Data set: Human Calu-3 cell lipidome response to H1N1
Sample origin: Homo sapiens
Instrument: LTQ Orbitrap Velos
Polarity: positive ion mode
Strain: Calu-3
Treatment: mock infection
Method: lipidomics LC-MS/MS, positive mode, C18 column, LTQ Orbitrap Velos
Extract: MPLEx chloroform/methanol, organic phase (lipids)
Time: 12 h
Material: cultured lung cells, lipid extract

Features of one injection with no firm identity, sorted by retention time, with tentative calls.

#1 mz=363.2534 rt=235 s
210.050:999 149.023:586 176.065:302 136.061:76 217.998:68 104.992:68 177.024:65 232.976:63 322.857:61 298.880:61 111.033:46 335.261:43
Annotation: Tentative composition C22H35O4+. Much of the strong signal is not assigned to this ion.

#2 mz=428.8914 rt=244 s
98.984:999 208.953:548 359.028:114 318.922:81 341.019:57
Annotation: The ion is C9H16Cl6O4P+.

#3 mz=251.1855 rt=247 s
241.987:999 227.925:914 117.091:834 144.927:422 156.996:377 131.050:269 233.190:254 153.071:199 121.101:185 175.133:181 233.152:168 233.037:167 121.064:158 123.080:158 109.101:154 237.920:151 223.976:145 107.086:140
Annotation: Ion C12H27O5+, likely [M+H]+ of C12H26O5; structure open.

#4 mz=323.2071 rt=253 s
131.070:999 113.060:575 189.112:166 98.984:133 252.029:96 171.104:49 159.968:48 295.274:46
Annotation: Fragments with one fitting formula: 131.070 C6H11O3+, 113.060 C6H9O2+. Ranked ion formulas (unconfirmed): C15H31O7+ (59% of fragment height).

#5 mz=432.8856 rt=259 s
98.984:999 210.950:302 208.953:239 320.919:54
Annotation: Likely inorganic or metal-containing ion.

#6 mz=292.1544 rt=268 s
124.076:999[C7H10NO+ (loss of C9H12O3)] 292.154:249[precursor] 128.953:87 142.086:40[C7H12NO2+ (loss of C9H10O2)]
Annotation: Tentative composition C16H22NO4+.

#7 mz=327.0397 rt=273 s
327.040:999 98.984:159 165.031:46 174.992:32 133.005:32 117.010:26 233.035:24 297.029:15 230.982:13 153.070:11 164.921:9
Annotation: Ranked ion formulas (unconfirmed): C16H13ClNaO4+ (88% of fragment height).

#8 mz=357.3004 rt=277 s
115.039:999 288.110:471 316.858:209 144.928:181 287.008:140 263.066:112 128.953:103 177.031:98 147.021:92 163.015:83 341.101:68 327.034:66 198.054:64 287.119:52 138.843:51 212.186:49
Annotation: The ion is C21H41O4+. A better scan would help confirm this.
